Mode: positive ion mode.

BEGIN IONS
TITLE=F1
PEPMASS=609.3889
180.1392 31
241.0852 61 C15H13O3+
259.0964 194
260.0981 35
271.0958 260 C16H15O4+
272.0982 51
273.1118 999 C16H17O4+
274.1147 170
275.1177 35
381.2986 22
423.2174 26
440.2447 21
END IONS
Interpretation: Tentatively COc1cc(CNC(=O)CCCCC=CC(C)C)cc(-c2cc(CNC(=O)CCCCC=CC(C)C)cc(OC)c2O)c1O (C36H52N2O6, [M+H]+). Elutes at 7.6 min.
Candidates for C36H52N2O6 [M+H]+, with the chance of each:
COc1cc(CNC(=O)CCCCC=CC(C)C)cc(-c2cc(CNC(=O)CCCCC=CC(C)C)cc(OC)c2O)c1O (0.54)
COc1c(O)ccc(CNC(=O)CCCCC=CC(C)C)c1-c1c(CNC(=O)CCCCC=CC(C)C)ccc(O)c1OC (0.06)
COc1cc(CNC(=O)CCCCC=CC(C)C)cc(-c2c(CNC(=O)CCCCC=CC(C)C)ccc(O)c2OC)c1O (0.06)
COc1cc(CNC(=O)CCCCC=CC(C)C)ccc1Oc1cc(CNC(=O)CCCCC=CC(C)C)cc(OC)c1O (0.05)
none of these (0.29)

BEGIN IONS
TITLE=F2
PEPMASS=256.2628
69.0707 14
83.0845 15
88.0750 44 C4H10NO+
102.0910 52 C5H12NO+
116.1059 16
130.1214 13
156.1718 17
172.1689 638 C10H22NO+ loss of C6H12
173.1722 51
212.2366 83 C14H30N+ loss of C2H4O
256.2630 999 C16H34NO+ (precursor)
END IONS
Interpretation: Tentatively N-hexyldecanamide, CCCCCCCCCC(=O)NCCCCCC (C16H33NO, [M+H]+). Class: Fatty Acyls. Elutes at 7.7 min.
Candidates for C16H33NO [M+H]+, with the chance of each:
N-hexyldecanamide, CCCCCCCCCC(=O)NCCCCCC (0.69)
none of these (0.31)

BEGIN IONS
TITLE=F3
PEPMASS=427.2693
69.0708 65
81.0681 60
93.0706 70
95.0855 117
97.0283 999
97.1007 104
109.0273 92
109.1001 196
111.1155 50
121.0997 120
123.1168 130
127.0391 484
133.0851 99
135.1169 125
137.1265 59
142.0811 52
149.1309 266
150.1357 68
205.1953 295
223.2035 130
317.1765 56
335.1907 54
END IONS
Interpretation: Small ions: 133.0851 C6H13O3+, 123.1168 C9H15+, 109.1001 C8H13+, 97.1007 C7H13+, 97.0283 C5H5O2+, 95.0855 C7H11+. Elutes at 7.7 min.

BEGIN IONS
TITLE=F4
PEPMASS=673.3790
127.0379 16
226.2270 13
287.1098 188
288.1142 16
388.2801 12
406.2502 12
409.2567 522 C23H37O6+
410.2613 127
427.2667 46 C23H39O7+
428.2757 20
671.4241 11
673.3773 999 C32H58NaO13+ (precursor)
END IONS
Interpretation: C32H58NaO13+; most likely C32H58O13 as [M+Na]+. No structure assigned. Elutes at 7.8 min.

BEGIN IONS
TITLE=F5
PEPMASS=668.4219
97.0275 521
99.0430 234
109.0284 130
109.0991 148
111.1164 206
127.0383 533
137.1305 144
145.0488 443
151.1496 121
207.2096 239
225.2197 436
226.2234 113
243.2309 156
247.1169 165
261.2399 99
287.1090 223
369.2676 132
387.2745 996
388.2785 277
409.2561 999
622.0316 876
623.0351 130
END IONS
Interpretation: Composition C32H62NO13+; not identified further. A better scan would help confirm this. Elutes at 7.8 min.

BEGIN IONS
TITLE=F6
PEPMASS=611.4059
180.1382 20
241.0856 61 C15H13O3+
259.0960 418 C15H15O4+
260.0990 65
271.0962 957 C16H15O4+
272.0989 171
273.1112 999 C16H17O4+
274.1156 163
423.2185 23
442.2589 90
443.2602 29
609.4683 52
END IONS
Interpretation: Likely 6'',7''-dihydro-5',5'''-dicapsaicin, COc1cc(CNC(=O)CCCCC=CC(C)C)cc(-c2cc(CNC(=O)CCCCCCC(C)C)cc(OC)c2O)c1O (C36H54N2O6, [M+H]+). Class: Benzene and substituted derivatives. Elutes at 7.8 min.
Candidates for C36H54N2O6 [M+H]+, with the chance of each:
6'',7''-dihydro-5',5'''-dicapsaicin, COc1cc(CNC(=O)CCCCC=CC(C)C)cc(-c2cc(CNC(=O)CCCCCCC(C)C)cc(OC)c2O)c1O (0.72)
none of these (0.28)

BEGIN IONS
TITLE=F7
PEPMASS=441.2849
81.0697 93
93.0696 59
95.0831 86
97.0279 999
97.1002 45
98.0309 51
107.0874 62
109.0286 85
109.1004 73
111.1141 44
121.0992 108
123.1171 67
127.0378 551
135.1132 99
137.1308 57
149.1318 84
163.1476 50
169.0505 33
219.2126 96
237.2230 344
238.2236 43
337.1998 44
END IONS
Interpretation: Small ions: 163.1476 C12H19+, 149.1318 C11H17+, 109.1004 C8H13+, 97.0279 C5H5O2+, 93.0696 C7H9+, 81.0697 C6H9+. Elutes at 8.0 min.

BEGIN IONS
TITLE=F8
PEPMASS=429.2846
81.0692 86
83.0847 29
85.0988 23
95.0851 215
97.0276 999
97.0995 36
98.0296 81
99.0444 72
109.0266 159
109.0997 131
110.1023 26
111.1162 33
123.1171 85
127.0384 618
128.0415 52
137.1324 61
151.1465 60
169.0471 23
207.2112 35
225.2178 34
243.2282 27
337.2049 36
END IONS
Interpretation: Small ions: 137.1324 C10H17+, 127.0384 C6H7O3+, 97.0276 C5H5O2+, 95.0851 C7H11+, 81.0692 C6H9+. Elutes at 8.1 min.

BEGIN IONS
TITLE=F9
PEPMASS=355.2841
81.0699 534 C6H9+
91.0539 209 C7H7+
95.0854 999 C7H11+
107.0852 374 C8H11+
109.1014 704 C8H13+
119.0838 313
121.1010 307 C9H13+
123.1158 375 C9H15+
133.0996 460 C10H13+
135.1156 214 C10H15+
137.1324 256 C10H17+
147.1163 517 C11H15+
149.1288 293
151.1487 201
161.1323 485 C12H17+
163.1485 199
175.1462 190 C13H19+
245.2269 496
246.2306 154
263.2365 680 C18H31O+ loss of C3H8O3
264.2340 155
337.2710 229 C21H37O3+ loss of H2O
END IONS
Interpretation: C21H39O4+; most likely C21H38O4 as [M+H]+. No structure assigned. Elutes at 8.1 min.

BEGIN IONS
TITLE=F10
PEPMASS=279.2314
67.0540 469 C5H7+
79.0551 158
81.0692 788 C6H9+
91.0521 71
93.0691 204 C7H9+
95.0846 999 C7H11+
107.0835 266
109.1000 817 C8H13+
119.0861 120
121.0996 118 C9H13+
123.1164 352 C9H15+
131.0817 111
133.1005 173 C10H13+
135.1170 87 C10H15+
137.0601 62
137.1298 138
145.1016 62
147.1175 79
149.1310 156 C11H17+
151.1501 63
261.2202 97 C18H29O+ loss of H2O
279.2302 122 C18H31O2+ (precursor)
END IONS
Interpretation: Probably FA 18:3, C18H30O2, as [M+H]+. Elutes at 8.2 min.

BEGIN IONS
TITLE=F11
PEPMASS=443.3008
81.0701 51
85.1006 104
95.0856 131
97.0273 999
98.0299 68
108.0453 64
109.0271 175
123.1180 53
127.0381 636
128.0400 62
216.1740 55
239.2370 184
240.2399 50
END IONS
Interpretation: Small ions: 127.0381 C6H7O3+, 95.0856 C7H11+, 85.1006 C6H13+. Tentative formulas, best first: C25H39N4O3+ 0.11. Elutes at 8.5 min.

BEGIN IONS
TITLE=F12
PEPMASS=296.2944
69.0716 37
83.0859 74 C6H11+
97.1009 65 C7H13+
111.1147 43
128.1391 35
137.0584 384
138.0568 26
142.1579 55 C9H20N+
156.1721 42
170.1900 61 C11H24N+
172.1685 28
184.2065 77
198.2206 89 C13H28N+ loss of C6H10O
212.1993 41 C13H26NO+ loss of C6H12
212.2359 53 C14H30N+ loss of C5H8O
226.2196 31
240.2314 57 C15H30NO+ loss of C4H8
252.2677 23
254.2838 999 C17H36N+ loss of C2H2O
255.2891 183
296.2955 227 C19H38NO+ (precursor)
END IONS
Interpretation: C19H38NO+; most likely C19H37NO as [M+H]+. No structure assigned. Elutes at 8.7 min.
Candidates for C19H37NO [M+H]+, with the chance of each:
CCCCCCCCC=CCCCCCCCNC(C)=O (in silico) (0.19)
none of these (0.81)

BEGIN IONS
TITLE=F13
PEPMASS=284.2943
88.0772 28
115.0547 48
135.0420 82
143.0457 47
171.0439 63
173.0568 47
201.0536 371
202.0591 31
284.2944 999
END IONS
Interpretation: Composition C18H38NO+; not identified further. A better scan would help confirm this. Elutes at 8.8 min.

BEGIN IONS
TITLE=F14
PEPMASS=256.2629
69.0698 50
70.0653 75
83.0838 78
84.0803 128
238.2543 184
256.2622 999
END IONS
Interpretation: C16H34NO+; most likely C16H33NO as [M+H]+. No structure assigned. Elutes at 9.2 min.

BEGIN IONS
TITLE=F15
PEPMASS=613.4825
95.0850 99 C7H11+
107.0844 80 C8H11+
109.1010 93 C8H13+
121.1003 103 C9H13+
123.1151 81
131.0852 80 C10H11+
133.1004 101 C10H13+
135.1164 121 C10H15+
145.1003 124 C11H13+
147.1162 130 C11H15+
149.1304 92
159.1172 97
259.2035 133 C18H27O+
261.2207 207 C18H29O+
333.2419 91 C21H33O3+
335.2578 577
336.2590 119
337.2723 172 C21H37O3+
521.4371 78
595.4714 186 C39H63O4+ loss of H2O
596.4725 75
613.4825 999 C39H65O5+ (precursor)
END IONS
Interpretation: Composition C39H65O5+; not identified further. Class: Glycerolipids. Elutes at 9.2 min.

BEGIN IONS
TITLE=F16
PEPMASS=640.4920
109.0677 54
109.0999 999 C8H13+
110.1037 137
121.0616 47
125.0929 83
130.0836 45
145.1003 64 C11H13+
146.1089 58
171.1142 66
203.1352 64
227.1430 166
228.1531 63
283.2051 419 C20H27O+
284.2097 140
431.3550 140
432.3569 82
511.4134 432 C34H55O3+
512.4196 132
637.4366 52
637.4728 69
638.4390 45
638.4818 52
END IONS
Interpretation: Ion formula probably C40H66NO5+. Elutes at 9.4 min.

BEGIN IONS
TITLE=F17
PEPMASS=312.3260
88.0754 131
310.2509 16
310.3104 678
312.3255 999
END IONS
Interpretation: C20H42NO+; most likely C20H41NO as [M+H]+. No structure assigned. Elutes at 9.4 min.

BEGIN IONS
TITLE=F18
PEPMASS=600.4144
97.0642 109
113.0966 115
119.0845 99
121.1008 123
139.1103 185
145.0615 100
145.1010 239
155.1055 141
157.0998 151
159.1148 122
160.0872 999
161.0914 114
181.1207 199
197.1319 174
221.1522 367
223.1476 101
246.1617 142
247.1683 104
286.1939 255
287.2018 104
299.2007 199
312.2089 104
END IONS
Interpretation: Small ions: 157.0998 C12H13+, 155.1055 C9H15O2+, 145.1010 C11H13+, 121.1008 C9H13+, 119.0845 C9H11+, 97.0642 C6H9O+. Elutes at 9.4 min.

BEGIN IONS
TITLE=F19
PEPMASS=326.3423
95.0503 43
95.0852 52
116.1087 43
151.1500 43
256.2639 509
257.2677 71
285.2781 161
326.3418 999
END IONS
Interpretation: Ion formula probably C21H44NO+. A better scan would help confirm this. Elutes at 9.5 min.

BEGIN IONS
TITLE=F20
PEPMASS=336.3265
98.0587 181 C5H8NO+
140.1077 69
154.1216 48 C9H16NO+
168.1389 38
336.3262 999 C22H42NO+ (precursor)
END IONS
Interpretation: C22H42NO+; most likely C22H41NO as [M+H]+. No structure assigned. Class: Pyrrolidines. A better scan would help confirm this. Elutes at 9.5 min.

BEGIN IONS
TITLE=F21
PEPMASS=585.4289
107.0842 47 C8H11+
109.1006 160 C8H13+
119.0857 82 C9H11+
121.0992 71
133.1002 142 C10H13+
135.1162 51 C10H15+
137.0585 999 C8H9O2+
138.0614 91
145.1001 126 C11H13+
151.1116 109 C10H15O+
157.0994 59 C12H13+
160.0876 69
167.1048 70
168.1386 226
171.1154 64 C13H15+
175.1471 50 C13H19+
183.1171 52
187.1488 54
197.1325 98
209.1339 48
233.1528 48 C15H21O2+
304.1876 54
END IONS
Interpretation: Ion formula probably C40H57O3+. Elutes at 9.5 min.
Candidates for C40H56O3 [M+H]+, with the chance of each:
Antheraxanthin, CC(C=CC=C(C)C=CC1=C(C)CC(O)CC1(C)C)=CC=CC=C(C)C=CC=C(C)C=CC12OC1(C)CC(O)CC2(C)C (0.09)
Lutein 5,6-epoxide, CC(C=CC=C(C)C=CC1C(C)=CC(O)CC1(C)C)=CC=CC=C(C)C=CC=C(C)C=CC12OC1(C)CC(O)CC2(C)C (0.08)
loroxanthin, CC(C=CC=C(C)C=CC1C(C)=CC(O)CC1(C)C)=CC=CC=C(C)C=CC=C(C=CC1=C(C)CC(O)CC1(C)C)CO (0.06)
none of these (0.77)

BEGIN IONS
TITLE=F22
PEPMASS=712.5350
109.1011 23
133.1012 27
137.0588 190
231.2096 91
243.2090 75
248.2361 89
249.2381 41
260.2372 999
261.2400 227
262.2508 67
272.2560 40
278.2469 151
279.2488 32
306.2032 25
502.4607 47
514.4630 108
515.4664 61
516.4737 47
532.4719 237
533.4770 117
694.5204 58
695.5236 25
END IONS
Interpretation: Composition C40H74NO9+; not identified further. Elutes at 9.6 min.

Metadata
Source given for the study: food metagenome
Instrument: maXis
Material: food
Extract: ethanol-water
Method: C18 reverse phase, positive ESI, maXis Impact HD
Study: GFOP - Food - Plate1-26;28
MassIVE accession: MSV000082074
